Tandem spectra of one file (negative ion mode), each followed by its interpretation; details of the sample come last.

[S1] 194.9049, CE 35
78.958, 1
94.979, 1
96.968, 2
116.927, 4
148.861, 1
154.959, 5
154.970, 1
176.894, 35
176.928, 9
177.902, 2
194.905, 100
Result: Likely inorganic or metal-containing ion. Eluted at 14.3 min.

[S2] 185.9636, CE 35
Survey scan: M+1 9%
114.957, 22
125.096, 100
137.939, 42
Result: Likely inorganic or metal-containing ion. A better scan would help confirm this. Eluted at 14.4 min.

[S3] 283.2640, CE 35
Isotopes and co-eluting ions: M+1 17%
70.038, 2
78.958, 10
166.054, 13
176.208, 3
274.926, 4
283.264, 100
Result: The ion is C18H35O2-. Eluted at 14.4 min.

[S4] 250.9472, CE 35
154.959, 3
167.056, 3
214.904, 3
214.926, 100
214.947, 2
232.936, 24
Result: Likely inorganic or metal-containing ion. Eluted at 14.4 min.

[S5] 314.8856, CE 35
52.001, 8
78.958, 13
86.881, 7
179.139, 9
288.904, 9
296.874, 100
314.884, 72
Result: Likely inorganic or metal-containing ion. A better scan would help confirm this. Eluted at 14.4 min.

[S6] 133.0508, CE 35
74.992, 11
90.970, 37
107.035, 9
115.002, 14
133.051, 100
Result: Ion formula probably C5H9O4-. A better scan would help confirm this. The spectrum may be mixed. Eluted at 14.5 min.

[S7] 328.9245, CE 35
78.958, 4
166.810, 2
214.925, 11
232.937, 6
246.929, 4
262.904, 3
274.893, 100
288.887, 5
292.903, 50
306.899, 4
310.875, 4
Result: Likely inorganic or metal-containing ion. Eluted at 14.6 min.

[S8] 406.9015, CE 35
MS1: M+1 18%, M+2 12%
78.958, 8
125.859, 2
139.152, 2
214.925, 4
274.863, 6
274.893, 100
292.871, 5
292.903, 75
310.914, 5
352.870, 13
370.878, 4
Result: Likely inorganic or metal-containing ion. Eluted at 14.6 min.

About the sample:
Source: Mus musculus
Mass spectrometer: Thermo Q Exactive Orbitrap
Study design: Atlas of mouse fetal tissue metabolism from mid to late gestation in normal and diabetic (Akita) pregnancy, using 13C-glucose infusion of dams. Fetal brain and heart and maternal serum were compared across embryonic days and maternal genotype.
Health: normal pregnancy (euglycemic)
Time: embryonic day 15
Material: fetal brain
Treatment: 13C-glucose infusion of dam for 3 hours
Genotype: wild type dam
Dataset: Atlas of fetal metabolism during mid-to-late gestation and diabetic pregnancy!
